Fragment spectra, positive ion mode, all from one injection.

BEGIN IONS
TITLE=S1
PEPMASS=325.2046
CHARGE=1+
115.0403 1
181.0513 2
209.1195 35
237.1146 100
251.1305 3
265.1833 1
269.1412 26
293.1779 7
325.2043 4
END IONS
Main product ions: 269.1412 C14H21O5+, 237.1146 C13H17O4+, 209.1195 C12H17O3+. Likely formula C18H28O5 ([M+H]+, ion C18H29O5+). Eluted at 9.1 min.

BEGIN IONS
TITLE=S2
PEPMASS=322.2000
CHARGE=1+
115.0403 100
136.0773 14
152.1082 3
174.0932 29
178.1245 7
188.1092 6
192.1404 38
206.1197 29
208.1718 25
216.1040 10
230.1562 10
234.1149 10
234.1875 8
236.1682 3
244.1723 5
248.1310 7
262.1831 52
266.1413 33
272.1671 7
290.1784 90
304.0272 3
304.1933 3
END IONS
Formula candidates: C18H28NO4+ (96% of fragment height); C16H29NNaO4+ (94% of fragment height). Eluted at 8.9 min.

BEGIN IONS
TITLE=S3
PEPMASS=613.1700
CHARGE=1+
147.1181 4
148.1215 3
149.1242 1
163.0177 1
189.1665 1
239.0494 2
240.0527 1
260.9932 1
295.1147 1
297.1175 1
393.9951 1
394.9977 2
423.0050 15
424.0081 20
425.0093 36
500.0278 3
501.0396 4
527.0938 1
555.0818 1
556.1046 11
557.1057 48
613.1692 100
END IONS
Formula candidates: C27H30N2NaO13+ (94% of fragment height). Mass differences fit C4H8 to 557.1057. Eluted at 8.8 min.

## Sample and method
Organism: Mus musculus
Instrument: LTQ Orbitrap Velos
Preparation in this study: Lipid extraction from about 2x10^5 dendritic cells; LC-MS in positive ion mode on an LTQ Orbitrap Velos.
Method: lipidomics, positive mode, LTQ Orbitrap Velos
Material: dendritic cells
Time: 12 h
Treatment: West Nile virus wild type (WNV-NY)
Dataset: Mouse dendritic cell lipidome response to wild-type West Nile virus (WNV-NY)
Tags: omics, proteomics, West Nile virus
